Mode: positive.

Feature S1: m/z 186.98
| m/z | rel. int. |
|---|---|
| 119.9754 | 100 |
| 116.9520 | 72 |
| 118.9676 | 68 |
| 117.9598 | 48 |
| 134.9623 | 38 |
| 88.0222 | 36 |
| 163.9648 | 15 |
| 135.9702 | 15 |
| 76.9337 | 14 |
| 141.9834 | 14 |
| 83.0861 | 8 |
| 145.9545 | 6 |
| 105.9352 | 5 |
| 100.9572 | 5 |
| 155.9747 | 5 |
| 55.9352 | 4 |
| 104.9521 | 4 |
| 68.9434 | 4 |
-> Likely inorganic or metal-containing ion. Estimated probability 0.80. Retention time: 5.8 min.

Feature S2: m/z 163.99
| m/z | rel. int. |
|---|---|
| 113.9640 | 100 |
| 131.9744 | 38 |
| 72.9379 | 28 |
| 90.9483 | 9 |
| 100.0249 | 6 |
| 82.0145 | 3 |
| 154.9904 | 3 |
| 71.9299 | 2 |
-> Likely inorganic or metal-containing ion. Estimated probability 0.80. Retention time: 5.8 min.

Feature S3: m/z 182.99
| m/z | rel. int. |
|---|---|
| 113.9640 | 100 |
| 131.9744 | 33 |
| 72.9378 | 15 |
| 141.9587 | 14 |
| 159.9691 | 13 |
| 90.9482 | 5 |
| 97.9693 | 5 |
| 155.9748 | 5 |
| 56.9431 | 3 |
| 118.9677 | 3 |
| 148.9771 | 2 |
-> Likely inorganic or metal-containing ion. Estimated probability 0.80. Retention time: 5.8 min.

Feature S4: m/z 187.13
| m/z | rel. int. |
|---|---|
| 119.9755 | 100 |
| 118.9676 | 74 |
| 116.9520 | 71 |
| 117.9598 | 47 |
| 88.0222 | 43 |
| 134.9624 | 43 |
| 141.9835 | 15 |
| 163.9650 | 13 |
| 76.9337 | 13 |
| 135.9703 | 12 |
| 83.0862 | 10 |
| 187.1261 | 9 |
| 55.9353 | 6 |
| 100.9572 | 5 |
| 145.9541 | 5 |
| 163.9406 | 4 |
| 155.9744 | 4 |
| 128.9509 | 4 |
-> Likely inorganic or metal-containing ion. This scan alone may not settle the call. Estimated probability 0.78. Retention time: 5.8 min.

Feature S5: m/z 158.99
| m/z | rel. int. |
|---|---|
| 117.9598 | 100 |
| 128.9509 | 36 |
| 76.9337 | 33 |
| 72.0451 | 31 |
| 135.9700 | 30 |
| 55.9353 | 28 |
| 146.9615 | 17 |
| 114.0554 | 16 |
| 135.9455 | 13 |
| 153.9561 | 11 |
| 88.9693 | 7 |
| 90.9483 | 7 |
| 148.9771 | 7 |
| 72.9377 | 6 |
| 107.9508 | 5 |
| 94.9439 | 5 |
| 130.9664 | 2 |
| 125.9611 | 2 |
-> Likely inorganic or metal-containing ion. Estimated probability 0.80. Retention time: 5.8 min.

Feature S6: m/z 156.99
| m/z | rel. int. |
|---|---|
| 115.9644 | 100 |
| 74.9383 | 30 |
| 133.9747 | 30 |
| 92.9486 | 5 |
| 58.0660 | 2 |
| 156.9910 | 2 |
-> Likely inorganic or metal-containing ion. Estimated probability 0.80. Retention time: 5.8 min.

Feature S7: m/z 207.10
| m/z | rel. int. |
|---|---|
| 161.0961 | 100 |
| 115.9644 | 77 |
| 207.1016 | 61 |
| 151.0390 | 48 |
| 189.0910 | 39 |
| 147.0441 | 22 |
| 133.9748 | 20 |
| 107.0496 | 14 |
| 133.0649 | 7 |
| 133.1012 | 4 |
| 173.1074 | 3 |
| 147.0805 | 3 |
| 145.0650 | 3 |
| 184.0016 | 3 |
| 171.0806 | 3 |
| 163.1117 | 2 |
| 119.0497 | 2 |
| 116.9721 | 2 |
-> By mass alone: 151.0390 C8H7O3+, 133.0649 C9H9O+, 107.0496 C7H7O+. Retention time: 5.8 min.

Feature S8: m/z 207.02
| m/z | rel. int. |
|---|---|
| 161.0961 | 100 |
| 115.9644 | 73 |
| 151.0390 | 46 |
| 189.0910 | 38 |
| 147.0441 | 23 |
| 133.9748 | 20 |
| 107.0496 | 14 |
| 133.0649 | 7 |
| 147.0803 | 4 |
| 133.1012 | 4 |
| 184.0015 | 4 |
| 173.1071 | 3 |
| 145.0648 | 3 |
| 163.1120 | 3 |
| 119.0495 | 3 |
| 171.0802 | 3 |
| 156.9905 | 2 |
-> By mass alone: 107.0496 C7H7O+. Retention time: 5.8 min.

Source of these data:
Organism or sample type: Penicillium sp.
MS platform: Q-Exactive Plus
Preparation in this study: Q-Exactive Plus, data-dependent MS2, positive mode.
Sample metadata: method: Q-Exactive Plus, ddMS2, positive mode; medium: potato dextrose broth, SPE-depleted
Title: Penicillium sp SPE DepletedMedia
Keywords: Penicillium
